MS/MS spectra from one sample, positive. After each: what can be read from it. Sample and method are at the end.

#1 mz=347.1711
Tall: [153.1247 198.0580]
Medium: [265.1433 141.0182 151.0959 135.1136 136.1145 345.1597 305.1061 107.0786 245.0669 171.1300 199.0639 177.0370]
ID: Best ion formula, uncertain: C16H27O8+. This scan alone may not settle the call. Some main peaks are unassigned, so the spectrum may be mixed. Elutes at 2.8 min.

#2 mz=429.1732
Tall: [253.1382 [C12H22NaO4+]]
Medium: [429.1710 [precursor] 369.1487 [C16H26NaO8+ loss of C2H4O2]]
Short: [254.1370 331.0851 333.0917 427.2097 389.0672 180.0982 337.0933 265.1237 367.1470 403.1301 350.8914]
ID: Likely formula C18H30O10 ([M+Na]+, ion C18H30NaO10+). This scan alone may not settle the call. Elutes at 2.8 min.

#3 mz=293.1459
Tall: [293.1490 [precursor]]
Medium: [197.0792 276.1184 [C13H19NNaO4+ loss of NH3]]
Short: [261.1092 133.1002 [C10H13+] 169.0535 227.0545 286.2180 151.0412 201.0754 107.9456 275.1377 [C13H20N2NaO3+ loss of H2O] 215.1052 [C12H16NaO2+ loss of CH6N2O2] 89.0543]
ID: Best ion formula, uncertain: C13H22N2NaO4+. This scan alone may not settle the call. Elutes at 2.8 min.

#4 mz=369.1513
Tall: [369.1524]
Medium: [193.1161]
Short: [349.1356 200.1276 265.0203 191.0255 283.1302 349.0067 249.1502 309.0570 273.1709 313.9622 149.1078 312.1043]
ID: Best ion formula, uncertain: C16H26NaO8+. This scan alone may not settle the call. Elutes at 2.8 min.

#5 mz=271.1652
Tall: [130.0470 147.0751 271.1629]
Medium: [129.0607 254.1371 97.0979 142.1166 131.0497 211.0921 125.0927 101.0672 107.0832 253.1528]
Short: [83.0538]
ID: Ion formula C13H23N2O4+; adduct and structure open. This scan alone may not settle the call. Elutes at 2.8 min.

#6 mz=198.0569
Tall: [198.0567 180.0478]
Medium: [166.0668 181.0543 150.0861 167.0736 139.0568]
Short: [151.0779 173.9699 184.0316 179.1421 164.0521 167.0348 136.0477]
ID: Best ion formula, uncertain: C9H12NO2S+. Elutes at 2.7 min.

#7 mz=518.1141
Tall: [518.1148 [precursor]]
Medium: [324.0689 [C18H12ClFN3+] 342.0780]
Short: [325.0756 326.0652 343.0820 344.0930 297.0609 393.4202 326.1145 203.0380 228.1322 306.0656 327.0868]
ID: [M+H]+ of C24H21ClFN3O7; a weak lead is 1-hydroxymidazolam beta-glucuronide, O=C(O)C1OC(OCc2ncc3n2-c2ccc(Cl)cc2C(c2ccccc2F)=NC3)C(O)C(O)C1O or something close to it. Elutes at 2.8 min.
Possible structures for C24H21ClFN3O7 [M+H]+ (probability): 1-hydroxymidazolam beta-glucuronide, O=C(O)C1OC(OCc2ncc3n2-c2ccc(Cl)cc2C(c2ccccc2F)=NC3)C(O)C(O)C1O (0.40) | 4-hydroxymidazolam beta-glucuronide, Cc1ncc2n1-c1ccc(Cl)cc1C(c1ccccc1F)=NC2OC1OC(C(=O)O)C(O)C(O)C1O (0.18) | O=C(O)C1OC(OCc2cnc3n2-c2ccc(Cl)cc2C(c2ccccc2F)=NC3)C(O)C(O)C1O (0.12) | none of these (0.30)

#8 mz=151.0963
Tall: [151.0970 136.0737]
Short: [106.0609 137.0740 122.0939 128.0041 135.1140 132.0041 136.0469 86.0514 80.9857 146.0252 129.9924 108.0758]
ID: Best ion formula, uncertain: C6H15O4+. This scan alone may not settle the call. Elutes at 2.8 min.
Possible structures for C6H14O4 [M+H]+ (probability): Triethylene glycol, OCCOCCOCCO (0.09) | 4-(hydroxymethyl)pentane-1,2,5-triol, OCC(O)CC(CO)CO (0.03) | none of these (0.88)

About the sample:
Organism or sample type: Homo sapiens
MS platform: maXis
Sample: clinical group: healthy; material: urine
Dataset: DrugMetabolism
